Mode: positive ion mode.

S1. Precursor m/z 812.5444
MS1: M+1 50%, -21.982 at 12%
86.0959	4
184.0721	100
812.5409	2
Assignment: Probably PC 36:5;O2, C44H78NO10P, as [M+H]+. Elutes at 6.7 min. CE 27.
Fragment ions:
- m/z 184.0721 C5H15NO4P+
- m/z 812.5409 C44H79NO10P+ (precursor)

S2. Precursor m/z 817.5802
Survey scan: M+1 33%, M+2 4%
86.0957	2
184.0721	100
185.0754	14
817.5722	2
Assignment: Probably PC 36:3;O2, C44H82NO10P, as [M+H]+. What was isolated is the M+1 isotope of that ion. Elutes at 6.7 min. CE 27.

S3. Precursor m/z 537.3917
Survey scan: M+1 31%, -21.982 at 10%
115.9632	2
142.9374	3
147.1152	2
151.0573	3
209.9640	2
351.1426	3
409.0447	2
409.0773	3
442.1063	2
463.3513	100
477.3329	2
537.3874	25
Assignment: Ion C33H54NaO4+, likely [M+Na]+ of C33H54O4; structure open. Likely class: Prenol lipids. This ion alone may not settle the call. Elutes at 6.7 min. CE 27.
Fragment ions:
- m/z 463.3513 C30H48NaO2+ (C3H6O2 lost)
- m/z 537.3874 C33H54NaO4+ (precursor)

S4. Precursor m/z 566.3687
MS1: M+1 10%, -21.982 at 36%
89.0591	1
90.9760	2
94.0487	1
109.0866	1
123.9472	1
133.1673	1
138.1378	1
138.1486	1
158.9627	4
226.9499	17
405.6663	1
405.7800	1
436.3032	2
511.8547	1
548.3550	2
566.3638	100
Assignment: Mass differences fit H2O to 548.3550. By mass alone: 89.0591 C4H9O2+. Elutes at 6.7 min. CE 27.

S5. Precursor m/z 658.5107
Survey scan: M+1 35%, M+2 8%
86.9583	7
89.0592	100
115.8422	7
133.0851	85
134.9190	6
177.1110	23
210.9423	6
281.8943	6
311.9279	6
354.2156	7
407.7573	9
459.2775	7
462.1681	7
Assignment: Ion C33H72NO11+, likely [M+NH4]+ of C33H68O11; structure open. Likely class: Organooxygen compounds. Elutes at 6.7 min. CE 27.
Fragment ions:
- m/z 89.0592 C4H9O2+
- m/z 133.0851 C6H13O3+
- m/z 177.1110 C8H17O4+
- m/z 459.2775 C20H43O11+ (C13H29N lost)
Possible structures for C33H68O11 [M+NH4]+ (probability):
- 0.23 C13-Alcohol-10-ethoxylate, CCCCCCCCCCCCCOCCOCCOCCOCCOCCOCCOCCOCCOCCOCCO
- 0.20 CCCCCCCCCCCC(C)OCCOCCOCCOCCOCCOCCOCCOCCOCCOCCO
- 0.05 CC(C)CCCCCCCCCCOCCOCCOCCOCCOCCOCCOCCOCCOCCOCCO
- 0.52 not listed

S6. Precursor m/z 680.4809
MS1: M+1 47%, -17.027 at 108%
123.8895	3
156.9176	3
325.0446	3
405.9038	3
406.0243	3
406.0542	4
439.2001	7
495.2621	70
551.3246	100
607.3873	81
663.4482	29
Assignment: Likely Tris(2,4-di-tert-butylphenyl)phosphate, CC(C)(C)c1ccc(OP(=O)(Oc2ccc(C(C)(C)C)cc2C(C)(C)C)Oc2ccc(C(C)(C)C)cc2C(C)(C)C)c(C(C)(C)C)c1 or a close isomer (C42H63O4P, [M+NH4]+). Likely class: Organic phosphoric acids and derivatives. Elutes at 6.7 min. CE 27.
Fragment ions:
- m/z 439.2001 C26H32O4P+
- m/z 495.2621 C30H40O4P+ (C12H27N lost)
- m/z 551.3246 C34H48O4P+ (C8H19N lost)
- m/z 607.3873 C38H56O4P+ (C4H11N lost)
- m/z 663.4482 C42H64O4P+ (NH3 lost)
Possible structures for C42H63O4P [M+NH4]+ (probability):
- 0.35 Tris(2,4-di-tert-butylphenyl)phosphate, CC(C)(C)c1ccc(OP(=O)(Oc2ccc(C(C)(C)C)cc2C(C)(C)C)Oc2ccc(C(C)(C)C)cc2C(C)(C)C)c(C(C)(C)C)c1
- 0.04 tris(3,5-ditert-butylphenyl) phosphate, CC(C)(C)c1cc(OP(=O)(Oc2cc(C(C)(C)C)cc(C(C)(C)C)c2)Oc2cc(C(C)(C)C)cc(C(C)(C)C)c2)cc(C(C)(C)C)c1
- 0.61 not listed

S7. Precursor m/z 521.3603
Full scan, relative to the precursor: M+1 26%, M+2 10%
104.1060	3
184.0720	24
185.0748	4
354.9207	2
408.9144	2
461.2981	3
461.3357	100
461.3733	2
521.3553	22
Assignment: Tentative composition C32H50NaO4+. Elutes at 6.7 min. CE 27.
Fragment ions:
- m/z 184.0720 C9H12O4+•
- m/z 461.3357 C30H46NaO2+ (C2H4O2 lost)
- m/z 521.3553 C32H50NaO4+ (precursor)

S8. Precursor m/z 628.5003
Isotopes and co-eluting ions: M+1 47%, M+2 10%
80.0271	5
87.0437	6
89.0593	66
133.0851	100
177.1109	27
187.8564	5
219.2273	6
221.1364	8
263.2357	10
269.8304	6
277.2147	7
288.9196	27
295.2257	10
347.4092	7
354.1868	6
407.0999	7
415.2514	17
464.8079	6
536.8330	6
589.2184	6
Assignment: Tentatively CCCCCCCCCCCCCCOCCOCCOCCOCCOCCOCCOCCOCCOCCO or a related isomer (C32H66O10, [M+NH4]+). Likely class: Organooxygen compounds. Elutes at 6.7 min. CE 27.
Fragment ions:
- m/z 87.0437 C4H7O2+
- m/z 89.0593 C4H9O2+
- m/z 133.0851 C6H13O3+
- m/z 177.1109 C8H17O4+
- m/z 221.1364 C10H21O5+
- m/z 263.2357 C18H31O+
- m/z 277.2147 C18H29O2+
- m/z 295.2257 C18H31O3+
- m/z 415.2514 C18H39O10+
Possible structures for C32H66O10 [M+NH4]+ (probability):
- 0.62 CCCCCCCCCCCCCCOCCOCCOCCOCCOCCOCCOCCOCCOCCO
- 0.38 not listed

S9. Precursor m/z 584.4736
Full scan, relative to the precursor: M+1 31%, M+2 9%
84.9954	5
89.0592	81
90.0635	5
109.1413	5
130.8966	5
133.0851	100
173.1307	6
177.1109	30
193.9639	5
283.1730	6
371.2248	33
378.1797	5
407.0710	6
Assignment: Tentatively CCCCCCCCCCCCCCOCCOCCOCCOCCOCCOCCOCCOCCO or a related isomer (C30H62O9, [M+NH4]+). Likely class: Organooxygen compounds. Elutes at 6.7 min. CE 27.
Fragment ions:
- m/z 89.0592 C4H9O2+
- m/z 133.0851 C6H13O3+
- m/z 173.1307 C13H17+
- m/z 177.1109 C8H17O4+
- m/z 283.1730 C12H27O7+
- m/z 371.2248 C16H35O9+
Possible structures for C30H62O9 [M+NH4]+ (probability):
- 0.59 CCCCCCCCCCCCCCOCCOCCOCCOCCOCCOCCOCCOCCO
- 0.41 not listed

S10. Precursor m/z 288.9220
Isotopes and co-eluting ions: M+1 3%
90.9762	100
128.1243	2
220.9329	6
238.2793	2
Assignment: Reads as inorganic or metal-containing ion. Elutes at 6.7 min. CE 27.

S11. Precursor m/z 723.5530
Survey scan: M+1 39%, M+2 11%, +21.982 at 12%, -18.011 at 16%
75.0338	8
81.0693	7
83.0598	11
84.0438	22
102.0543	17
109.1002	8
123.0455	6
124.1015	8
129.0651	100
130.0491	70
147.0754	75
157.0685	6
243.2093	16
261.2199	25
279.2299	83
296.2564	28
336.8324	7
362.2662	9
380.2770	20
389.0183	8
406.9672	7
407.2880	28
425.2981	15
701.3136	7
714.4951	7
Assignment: By mass alone: 147.0754 C5H11N2O3+, 130.0491 C5H8NO3+, 129.0651 C5H9N2O2+, 109.1002 C8H13+, 102.0543 C4H8NO2+, 84.0438 C4H6NO+, 83.0598 C4H7N2+, 81.0693 C6H9+. Commonly read as 84.0438 (glutamate or glutamine fragment), though other structures fit. Formula candidates: C41H75N2O8+ (score 0.35, explains 89%). Elutes at 6.7 min. CE 27.

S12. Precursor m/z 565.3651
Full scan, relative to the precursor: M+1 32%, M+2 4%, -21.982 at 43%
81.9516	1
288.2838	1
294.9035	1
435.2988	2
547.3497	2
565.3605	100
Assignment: Ion C29H54N2NaO5S+, likely [M+Na]+ of C29H54N2O5S; structure open. This ion alone may not settle the call. Elutes at 6.8 min. CE 27.
Fragment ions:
- m/z 435.2988 C23H44N2NaO2S+ (C6H10O3 lost)
- m/z 547.3497 C29H52N2NaO4S+ (H2O lost)
- m/z 565.3605 C29H54N2NaO5S+ (precursor)

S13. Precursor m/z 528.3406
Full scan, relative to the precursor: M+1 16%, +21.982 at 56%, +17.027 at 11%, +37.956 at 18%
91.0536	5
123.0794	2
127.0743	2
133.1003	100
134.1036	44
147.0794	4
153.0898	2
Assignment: Ion C32H47O6+, likely [M+H]+ of C32H46O6; structure open. What was isolated is the M+1 isotope of that ion. Elutes at 6.8 min. CE 27.

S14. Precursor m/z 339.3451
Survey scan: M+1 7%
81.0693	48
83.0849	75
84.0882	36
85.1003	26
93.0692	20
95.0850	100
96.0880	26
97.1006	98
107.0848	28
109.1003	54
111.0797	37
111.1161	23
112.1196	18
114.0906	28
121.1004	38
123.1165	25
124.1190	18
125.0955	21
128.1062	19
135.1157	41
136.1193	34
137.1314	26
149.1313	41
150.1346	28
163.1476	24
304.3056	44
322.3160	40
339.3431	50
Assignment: A weak lead: FA 22:1 amide, C22H43NO, [M+H]+. What was isolated is the M+1 isotope of that ion. Elutes at 6.8 min. CE 27.

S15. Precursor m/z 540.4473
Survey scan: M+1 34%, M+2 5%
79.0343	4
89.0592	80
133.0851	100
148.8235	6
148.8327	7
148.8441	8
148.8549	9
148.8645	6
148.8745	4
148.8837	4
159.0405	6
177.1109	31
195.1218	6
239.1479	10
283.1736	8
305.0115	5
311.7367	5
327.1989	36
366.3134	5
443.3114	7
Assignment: Tentatively CCCCCCCCCCCCCCOCCOCCOCCOCCOCCOCCOCCO or a related isomer (C28H58O8, [M+NH4]+). Likely class: Organooxygen compounds. Elutes at 6.7 min. CE 27.
Fragment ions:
- m/z 195.1218 C8H19O5+
- m/z 239.1479 C10H23O6+
- m/z 283.1736 C12H27O7+
- m/z 327.1989 C14H31O8+
Possible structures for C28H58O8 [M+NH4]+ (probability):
- 0.57 CCCCCCCCCCCCCCOCCOCCOCCOCCOCCOCCOCCO
- 0.43 not listed

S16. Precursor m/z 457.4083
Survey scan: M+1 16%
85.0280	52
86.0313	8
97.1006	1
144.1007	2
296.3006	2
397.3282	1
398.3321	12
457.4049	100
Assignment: The ion is C27H54NO4+. What was isolated is the M+1 isotope of that ion. Elutes at 6.7 min. CE 27.

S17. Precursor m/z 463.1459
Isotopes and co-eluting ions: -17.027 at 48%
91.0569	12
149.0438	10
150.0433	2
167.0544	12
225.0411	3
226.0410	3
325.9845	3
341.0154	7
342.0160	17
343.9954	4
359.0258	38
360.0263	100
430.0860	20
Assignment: Reads as siloxane background ion. This scan alone may not settle the call. Elutes at 6.7 min. CE 27.

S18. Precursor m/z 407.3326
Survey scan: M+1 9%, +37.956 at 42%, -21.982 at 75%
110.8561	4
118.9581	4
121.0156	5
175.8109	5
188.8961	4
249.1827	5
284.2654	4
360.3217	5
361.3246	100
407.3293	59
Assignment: The ion is C23H45NNaO3+. What was isolated is the M+1 isotope of that ion. Elutes at 6.7 min. CE 27.

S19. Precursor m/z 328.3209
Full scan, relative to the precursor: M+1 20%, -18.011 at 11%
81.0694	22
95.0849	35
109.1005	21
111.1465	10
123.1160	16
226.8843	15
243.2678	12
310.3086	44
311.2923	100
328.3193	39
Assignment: Likely NAE 18:0, CCCCCCCCCCCCCCCCCC(=O)NCCO or a close isomer (C20H41NO2, [M+H]+). Likely class: Organonitrogen compounds. Elutes at 6.7 min. CE 27.
Fragment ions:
- m/z 81.0694 C6H9+
- m/z 95.0849 C7H11+
- m/z 109.1005 C8H13+
- m/z 123.1160 C9H15+
- m/z 243.2678 C16H35O+ (C4H7NO lost)
- m/z 310.3086 C20H40NO+ (H2O lost)
- m/z 311.2923 C20H39O2+ (NH3 lost)
- m/z 328.3193 C20H42NO2+ (precursor)
Possible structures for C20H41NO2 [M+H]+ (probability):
- 0.79 NAE 18:0, CCCCCCCCCCCCCCCCCC(=O)NCCO
- 0.21 not listed

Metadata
Organism: Helicoverpa armigera
Instrument: Thermo Fusion Tribrid Orbitrap
Time: mid response (12-24 h)
Treatment: artificial diet (control)
Material: whole larvae
Medium: artificial diet
Method: positive mode
Run details: sample source: Mid
Dataset: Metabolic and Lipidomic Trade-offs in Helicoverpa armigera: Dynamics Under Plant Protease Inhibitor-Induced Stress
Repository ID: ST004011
